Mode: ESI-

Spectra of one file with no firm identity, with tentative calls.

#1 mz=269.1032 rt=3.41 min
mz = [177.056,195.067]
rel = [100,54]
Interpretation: The ion is C13H17O6-.
Annotated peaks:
- 177.056 C10H9O3- loss of C3H8O3
- 195.067 C10H11O4- loss of C3H6O2

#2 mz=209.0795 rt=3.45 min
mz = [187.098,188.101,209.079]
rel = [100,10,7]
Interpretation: The ion is C9H14NaO4-. This ion alone may not settle the call. Much of the strong signal is not assigned to this ion.

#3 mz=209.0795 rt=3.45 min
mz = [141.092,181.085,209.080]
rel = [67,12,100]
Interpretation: [M+Na-2H]- of C9H16O4, probably Azelaic acid, O=C(O)CCCCCCCC(=O)O. Likely class: Fatty Acyls. This ion alone may not settle the call.
Annotated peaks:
- 141.092 C8H13O2- loss of CHNaO2
- 181.085 C8H14NaO3- loss of CO
- 209.080 precursor

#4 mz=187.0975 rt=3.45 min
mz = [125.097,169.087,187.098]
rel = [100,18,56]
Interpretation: Likely formula C9H16O4 ([M-H]-, ion C9H15O4-). Likely class: Fatty Acyls.
Annotated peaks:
- 125.097 C8H13O- loss of CH2O3
- 169.087 C9H13O3- loss of H2O
- 187.098 precursor
Structure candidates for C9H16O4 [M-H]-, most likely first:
- Azelaic acid, O=C(O)CCCCCCCC(=O)O 0.30
- 3,4-dimethylheptanedioic acid, CC(CCC(=O)O)C(C)CC(=O)O 0.09
- 4-methyloctanedioic acid, CC(CCCC(=O)O)CCC(=O)O 0.04
- something else 0.57

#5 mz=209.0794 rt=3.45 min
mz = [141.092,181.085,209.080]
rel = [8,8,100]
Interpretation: [M+Na-2H]- of C9H16O4, probably Azelaic acid, O=C(O)CCCCCCCC(=O)O. Likely class: Fatty Acyls. This ion alone may not settle the call.
Annotated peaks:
- 141.092 C8H13O2- loss of CHNaO2
- 181.085 C8H14NaO3- loss of CO
- 209.080 precursor

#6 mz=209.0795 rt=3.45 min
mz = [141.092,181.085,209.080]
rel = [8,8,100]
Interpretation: [M+Na-2H]- of C9H16O4, probably Azelaic acid, O=C(O)CCCCCCCC(=O)O. Likely class: Fatty Acyls. This ion alone may not settle the call.
Annotated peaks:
- 141.092 C8H13O2- loss of CHNaO2
- 181.085 C8H14NaO3- loss of CO
- 209.080 precursor

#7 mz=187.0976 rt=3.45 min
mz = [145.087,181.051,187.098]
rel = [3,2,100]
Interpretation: [M-H]- of C9H16O4, probably Azelaic acid, O=C(O)CCCCCCCC(=O)O. Likely class: Fatty Acyls. This scan alone may not settle the call.
Annotated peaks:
- 145.087 C7H13O3- loss of C2H2O
- 187.098 precursor
Structure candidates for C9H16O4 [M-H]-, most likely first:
- Azelaic acid, O=C(O)CCCCCCCC(=O)O 0.85
- something else 0.15

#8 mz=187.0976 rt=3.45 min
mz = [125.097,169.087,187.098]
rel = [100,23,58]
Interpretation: Likely formula C9H16O4 ([M-H]-, ion C9H15O4-). Likely class: Fatty Acyls.
Annotated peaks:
- 125.097 C8H13O- loss of CH2O3
- 169.087 C9H13O3- loss of H2O
- 187.098 precursor
Structure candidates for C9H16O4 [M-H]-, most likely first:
- Azelaic acid, O=C(O)CCCCCCCC(=O)O 0.30
- 3,4-dimethylheptanedioic acid, CC(CCC(=O)O)C(C)CC(=O)O 0.09
- 4-methyloctanedioic acid, CC(CCCC(=O)O)CCC(=O)O 0.04
- something else 0.57

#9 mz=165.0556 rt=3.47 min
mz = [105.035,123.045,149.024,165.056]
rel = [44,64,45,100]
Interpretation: Tentative composition C9H9O3-. This scan alone may not settle the call.
Annotated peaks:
- 105.035 C7H5O- loss of C2H4O2
- 123.045 C7H7O2- loss of C2H2O
- 149.024 C8H5O3- loss of CH4
- 165.056 precursor

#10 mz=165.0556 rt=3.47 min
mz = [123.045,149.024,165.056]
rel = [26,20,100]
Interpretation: The ion is C9H9O3-.
Annotated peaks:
- 123.045 C7H7O2- loss of C2H2O
- 149.024 C8H5O3- loss of CH4
- 165.056 precursor

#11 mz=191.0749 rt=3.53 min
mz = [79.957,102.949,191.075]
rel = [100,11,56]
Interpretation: Likely formula C8H16O3S ([M-H]-, ion C8H15O3S-). Likely class: Organic sulfonic acids and derivatives.
Structure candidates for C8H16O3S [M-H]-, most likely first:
- oct-2-ene-1-sulfonic acid, CCCCCC=CCS(=O)(=O)O 0.16
- 2-cyclohexylethanesulfonic acid, O=S(=O)(O)CCC1CCCCC1 0.03
- something else 0.81

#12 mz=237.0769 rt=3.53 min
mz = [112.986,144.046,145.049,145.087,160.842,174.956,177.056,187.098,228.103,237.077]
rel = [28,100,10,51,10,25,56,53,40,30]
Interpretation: Tentative composition C12H13O5-. Much of the strong signal is not assigned to this ion.

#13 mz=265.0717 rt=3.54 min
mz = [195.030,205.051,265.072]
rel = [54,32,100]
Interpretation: The ion is C13H13O6-.
Annotated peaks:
- 195.030 C9H7O5- loss of C4H6O
- 205.051 C11H9O4- loss of C2H4O2
- 265.072 precursor

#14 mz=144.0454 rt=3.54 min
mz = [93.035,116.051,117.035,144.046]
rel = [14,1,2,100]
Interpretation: Likely formula C9H7NO ([M-H]-, ion C9H6NO-).

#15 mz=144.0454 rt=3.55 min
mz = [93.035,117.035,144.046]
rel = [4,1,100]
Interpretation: Likely formula C9H7NO ([M-H]-, ion C9H6NO-).

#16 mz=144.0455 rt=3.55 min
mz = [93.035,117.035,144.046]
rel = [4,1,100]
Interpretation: Likely formula C9H7NO ([M-H]-, ion C9H6NO-).

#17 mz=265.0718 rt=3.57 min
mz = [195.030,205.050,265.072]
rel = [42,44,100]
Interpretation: The ion is C13H13O6-.
Annotated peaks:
- 195.030 C9H7O5- loss of C4H6O
- 205.050 C11H9O4- loss of C2H4O2
- 265.072 precursor

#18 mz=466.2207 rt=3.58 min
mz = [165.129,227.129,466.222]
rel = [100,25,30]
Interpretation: Tentatively the lipid LPC 12:2;O2 (C20H38NO9P, [M-H]-). This scan alone may not settle the call.
Annotated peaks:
- 165.129 C11H17O-
- 227.129 C12H19O4-
- 466.222 precursor

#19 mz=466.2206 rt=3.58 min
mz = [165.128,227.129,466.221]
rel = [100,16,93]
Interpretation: Tentatively the lipid LPC 12:2;O2 (C20H38NO9P, [M-H]-). This scan alone may not settle the call.
Annotated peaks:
- 165.128 C11H17O-
- 227.129 C12H19O4-
- 466.221 precursor

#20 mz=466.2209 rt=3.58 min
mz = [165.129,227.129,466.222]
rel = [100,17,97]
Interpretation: Tentatively the lipid LPC 12:2;O2 (C20H38NO9P, [M-H]-). This scan alone may not settle the call.
Annotated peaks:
- 165.129 C11H17O-
- 227.129 C12H19O4-
- 466.222 precursor

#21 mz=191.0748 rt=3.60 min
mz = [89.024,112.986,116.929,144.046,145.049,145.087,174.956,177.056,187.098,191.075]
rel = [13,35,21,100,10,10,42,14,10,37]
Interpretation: The ion is C8H15O3S-. This scan alone may not settle the call. Much of the strong signal is not assigned to this ion.

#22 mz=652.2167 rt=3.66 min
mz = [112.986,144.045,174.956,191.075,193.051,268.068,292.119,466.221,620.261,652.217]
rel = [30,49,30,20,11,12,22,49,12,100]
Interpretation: No confident formula. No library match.

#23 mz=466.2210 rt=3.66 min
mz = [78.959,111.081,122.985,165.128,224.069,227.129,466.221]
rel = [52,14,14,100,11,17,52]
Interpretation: Tentatively the lipid LPC 12:2;O2 (C20H38NO9P, [M-H]-).
Annotated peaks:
- 78.959 O3P-
- 111.081 C7H11O-
- 122.985 C2H4O4P-
- 165.128 C11H17O-
- 224.069 C7H15NO5P-
- 227.129 C12H19O4-
- 466.221 precursor

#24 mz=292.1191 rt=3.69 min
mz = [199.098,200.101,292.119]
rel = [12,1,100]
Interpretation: Likely formula C15H19NO5 ([M-H]-, ion C15H18NO5-). This scan alone may not settle the call.
Annotated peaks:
- 199.098 C10H15O4- loss of C5H3NO
- 292.119 precursor

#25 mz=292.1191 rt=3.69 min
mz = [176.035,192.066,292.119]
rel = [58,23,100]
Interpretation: Likely formula C15H19NO5 ([M-H]-, ion C15H18NO5-).
Annotated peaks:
- 176.035 C9H6NO3-
- 192.066 C10H10NO3-
- 292.119 precursor

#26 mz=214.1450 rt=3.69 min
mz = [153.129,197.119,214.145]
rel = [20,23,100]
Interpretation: Likely formula C11H21NO3 ([M-H]-, ion C11H20NO3-). Likely class: Fatty Acyls.
Annotated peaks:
- 153.129 C10H17O- loss of CH3NO2
- 197.119 C11H17O3- loss of NH3
- 214.145 precursor
Structure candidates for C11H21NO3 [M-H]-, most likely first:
- 11-amino-11-oxoundecanoic acid, NC(=O)CCCCCCCCCC(=O)O (in silico) 0.15
- something else 0.85

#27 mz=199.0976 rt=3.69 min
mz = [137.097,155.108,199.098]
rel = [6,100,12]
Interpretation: Likely formula C10H16O4 ([M-H]-, ion C10H15O4-).
Annotated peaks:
- 137.097 C9H13O- loss of CH2O3
- 155.108 C9H15O2- loss of CO2
- 199.098 precursor
Structure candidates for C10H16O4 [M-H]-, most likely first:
- 2,7-dimethyloct-4-enedioic acid, CC(CC=CCC(C)C(=O)O)C(=O)O 0.11
- 2,6R-Dimethyl-2E-octen-1,8-dioic acid, CC(=CCCC(C)CC(=O)O)C(=O)O 0.07
- something else 0.82

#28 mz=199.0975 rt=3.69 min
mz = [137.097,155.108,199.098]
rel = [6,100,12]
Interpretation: Likely formula C10H16O4 ([M-H]-, ion C10H15O4-).
Annotated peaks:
- 137.097 C9H13O- loss of CH2O3
- 155.108 C9H15O2- loss of CO2
- 199.098 precursor
Structure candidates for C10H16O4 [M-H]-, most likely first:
- 2,7-dimethyloct-4-enedioic acid, CC(CC=CCC(C)C(=O)O)C(=O)O 0.11
- 2,6R-Dimethyl-2E-octen-1,8-dioic acid, CC(=CCCC(C)CC(=O)O)C(=O)O 0.07
- something else 0.82

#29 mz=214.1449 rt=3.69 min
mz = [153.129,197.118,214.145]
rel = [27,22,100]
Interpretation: Likely formula C11H21NO3 ([M-H]-, ion C11H20NO3-). Likely class: Fatty Acyls.
Annotated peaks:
- 153.129 C10H17O- loss of CH3NO2
- 197.118 C11H17O3- loss of NH3
- 214.145 precursor
Structure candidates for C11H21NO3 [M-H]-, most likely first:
- 11-amino-11-oxoundecanoic acid, NC(=O)CCCCCCCCCC(=O)O (in silico) 0.15
- something else 0.85

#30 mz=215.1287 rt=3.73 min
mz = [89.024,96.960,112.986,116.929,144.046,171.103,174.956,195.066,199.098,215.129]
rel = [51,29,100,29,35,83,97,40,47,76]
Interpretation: The ion is C11H19O4-. Much of the strong signal is not assigned to this ion.

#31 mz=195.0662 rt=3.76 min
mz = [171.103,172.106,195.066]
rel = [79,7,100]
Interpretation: The ion is C10H11O4-. This scan alone may not settle the call.

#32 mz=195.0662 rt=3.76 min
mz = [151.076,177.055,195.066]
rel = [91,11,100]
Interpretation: Likely formula C10H12O4 ([M-H]-, ion C10H11O4-).
Annotated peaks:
- 151.076 C9H11O2- loss of CO2
- 177.055 C10H9O3- loss of H2O
- 195.066 precursor

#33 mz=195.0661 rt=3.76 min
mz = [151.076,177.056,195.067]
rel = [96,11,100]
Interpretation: Likely formula C10H12O4 ([M-H]-, ion C10H11O4-).
Annotated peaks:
- 151.076 C9H11O2- loss of CO2
- 177.056 C10H9O3- loss of H2O
- 195.067 precursor

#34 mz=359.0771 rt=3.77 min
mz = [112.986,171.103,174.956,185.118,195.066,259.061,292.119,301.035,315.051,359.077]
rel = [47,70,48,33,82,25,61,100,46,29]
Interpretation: Likely formula C18H16O8 ([M-H]-, ion C18H15O8-).
